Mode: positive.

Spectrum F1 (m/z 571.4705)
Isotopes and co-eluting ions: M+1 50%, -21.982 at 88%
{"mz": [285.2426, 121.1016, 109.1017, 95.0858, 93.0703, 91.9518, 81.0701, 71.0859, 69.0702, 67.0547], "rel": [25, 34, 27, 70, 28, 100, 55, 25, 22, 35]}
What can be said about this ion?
Main product ions: 95.0858 C7H11+, 81.0701 C6H9+. The ion is C37H63O4+. Class: Glycerolipids. Eluted at 19.5 min. CE 27.5.

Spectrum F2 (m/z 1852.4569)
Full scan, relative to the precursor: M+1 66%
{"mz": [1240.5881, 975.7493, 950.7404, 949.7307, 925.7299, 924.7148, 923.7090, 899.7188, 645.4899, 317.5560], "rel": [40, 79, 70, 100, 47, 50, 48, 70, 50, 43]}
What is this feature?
Tentative composition C120H196NaO12+. Another ion of the same compound would help confirm this. Much of the strong signal is not assigned to this ion. Eluted at 19.5 min. CE 27.5.

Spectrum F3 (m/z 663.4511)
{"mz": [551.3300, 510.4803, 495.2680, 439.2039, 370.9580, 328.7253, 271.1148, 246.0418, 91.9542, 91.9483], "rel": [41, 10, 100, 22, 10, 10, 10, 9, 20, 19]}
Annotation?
Likely Tris(2,4-di-tert-butylphenyl)phosphate, CC(C)(C)c1ccc(OP(=O)(Oc2ccc(C(C)(C)C)cc2C(C)(C)C)Oc2ccc(C(C)(C)C)cc2C(C)(C)C)c(C(C)(C)C)c1 (C42H63O4P, [M+H]+). Class: Organic phosphoric acids and derivatives. A better scan would help confirm this. Eluted at 19.5 min. CE 27.5.
Structure candidates for C42H63O4P [M+H]+, most likely first: 79% Tris(2,4-di-tert-butylphenyl)phosphate, CC(C)(C)c1ccc(OP(=O)(Oc2ccc(C(C)(C)C)cc2C(C)(C)C)Oc2ccc(C(C)(C)C)cc2C(C)(C)C)c(C(C)(C)C)c1; 3% tris(3,5-ditert-butylphenyl) phosphate, CC(C)(C)c1cc(OP(=O)(Oc2cc(C(C)(C)C)cc(C(C)(C)C)c2)Oc2cc(C(C)(C)C)cc(C(C)(C)C)c2)cc(C(C)(C)C)c1; 18% something else

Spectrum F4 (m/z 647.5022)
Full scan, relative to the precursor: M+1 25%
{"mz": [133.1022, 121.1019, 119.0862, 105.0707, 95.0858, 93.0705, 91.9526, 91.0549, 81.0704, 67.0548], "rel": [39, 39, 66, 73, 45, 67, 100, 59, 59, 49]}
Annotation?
Tentative composition C43H67O4+. A better scan would help confirm this. Eluted at 19.5 min. CE 27.5.

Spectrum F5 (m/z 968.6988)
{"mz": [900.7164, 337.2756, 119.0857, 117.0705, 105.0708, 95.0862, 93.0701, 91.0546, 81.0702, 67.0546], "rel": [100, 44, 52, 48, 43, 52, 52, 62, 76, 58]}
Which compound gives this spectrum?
By mass alone: 91.0546 C7H7+, 81.0702 C6H9+, 67.0546 C5H7+. Commonly read as 91.0546 (benzyl or tropylium), though other structures fit. The spectrum may be mixed. Eluted at 19.5 min. CE 27.5.

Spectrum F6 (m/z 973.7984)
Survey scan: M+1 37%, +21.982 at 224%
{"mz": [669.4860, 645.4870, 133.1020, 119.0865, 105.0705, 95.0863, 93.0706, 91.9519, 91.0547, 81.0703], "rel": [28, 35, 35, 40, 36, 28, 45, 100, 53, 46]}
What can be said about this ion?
Tentative composition C62H105N2O6+. Another ion of the same compound would help confirm this. Eluted at 19.6 min. CE 27.5.

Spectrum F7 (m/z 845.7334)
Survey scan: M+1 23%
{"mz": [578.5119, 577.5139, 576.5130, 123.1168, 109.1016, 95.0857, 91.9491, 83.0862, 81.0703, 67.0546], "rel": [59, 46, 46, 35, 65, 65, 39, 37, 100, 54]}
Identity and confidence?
Tentative composition C52H97N2O6+. Another ion of the same compound would help confirm this. Eluted at 19.6 min. CE 27.5.

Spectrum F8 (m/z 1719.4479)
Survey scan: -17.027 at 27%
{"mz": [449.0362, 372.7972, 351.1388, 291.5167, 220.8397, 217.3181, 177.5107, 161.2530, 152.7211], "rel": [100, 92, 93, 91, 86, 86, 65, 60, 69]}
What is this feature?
Tentative composition C110H192NO12+. Another ion of the same compound would help confirm this. Much of the strong signal is not assigned to this ion. Eluted at 19.6 min. CE 27.5.

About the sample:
Source: Mus musculus
Mass spectrometer: Thermo Q Exactive Orbitrap
Material: blood plasma
Treatment: vehicle
Medium: high-fat diet
This injection: sample source: Plasma; chromatography: Reversed phase; Thermo Acclaim C30 (150 x 2.1mm,3um); diet: HFD
Title: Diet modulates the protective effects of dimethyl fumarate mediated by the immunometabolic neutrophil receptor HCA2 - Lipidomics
